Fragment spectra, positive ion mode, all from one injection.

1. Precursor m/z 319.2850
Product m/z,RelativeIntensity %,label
301.1810,8,
301.1467,7,
265.1245,7,
203.1086,6,
193.0372,6,
151.0969,19,C6H15O4+
139.8472,6,
133.0867,18,
89.0599,100,
89.0366,5,
85.1017,17,C6H13+
80.9484,10,
What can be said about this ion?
[M+H]+ of C18H38O4; probably Triethylene Glycol Monododecyl Ether, CCCCCCCCCCCCOCCOCCOCCO or a near isomer. Class: Organooxygen compounds. Observed at 5.2 min.
Ranked candidates for C18H38O4 [M+H]+: 0.77 Triethylene Glycol Monododecyl Ether, CCCCCCCCCCCCOCCOCCOCCO; 0.23 other

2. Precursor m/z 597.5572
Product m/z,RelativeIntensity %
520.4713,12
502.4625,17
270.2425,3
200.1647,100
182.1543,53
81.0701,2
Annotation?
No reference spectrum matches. Candidate ion formulas, none certain: C36H73N2O4+ (94% of fragment height). Assuming C36H73N2O4+: fragments: 520.4713 C33H62NO3+, 502.4625 C33H60NO2+, 200.1647 C11H22NO2+, 182.1543 C11H20NO+. Observed at 6.3 min.

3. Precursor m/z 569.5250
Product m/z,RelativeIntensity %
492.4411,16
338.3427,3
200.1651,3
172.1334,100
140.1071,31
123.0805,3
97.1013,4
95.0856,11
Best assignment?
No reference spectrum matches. Candidate ion formulas, none certain: C34H69N2O4+ (86% of fragment height). Assuming C34H69N2O4+: fragment formulas: 492.4411 C31H58NO3+, 172.1334 C9H18NO2+, 140.1071 C8H14NO+, 95.0856 C7H11+. Observed at 6.5 min.

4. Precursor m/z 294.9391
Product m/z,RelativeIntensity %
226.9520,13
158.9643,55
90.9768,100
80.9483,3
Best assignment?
Reads as inorganic or metal-containing ion. Observed at 8.1 min.

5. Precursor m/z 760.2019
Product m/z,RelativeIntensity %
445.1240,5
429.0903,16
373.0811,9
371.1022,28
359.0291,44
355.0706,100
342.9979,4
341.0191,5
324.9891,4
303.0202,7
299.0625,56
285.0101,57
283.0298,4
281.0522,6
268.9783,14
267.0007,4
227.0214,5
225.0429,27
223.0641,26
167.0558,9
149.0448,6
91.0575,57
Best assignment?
Reads as siloxane background ion. Observed at 6.0 min.

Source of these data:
Mass spectrometer: Q Exactive
Study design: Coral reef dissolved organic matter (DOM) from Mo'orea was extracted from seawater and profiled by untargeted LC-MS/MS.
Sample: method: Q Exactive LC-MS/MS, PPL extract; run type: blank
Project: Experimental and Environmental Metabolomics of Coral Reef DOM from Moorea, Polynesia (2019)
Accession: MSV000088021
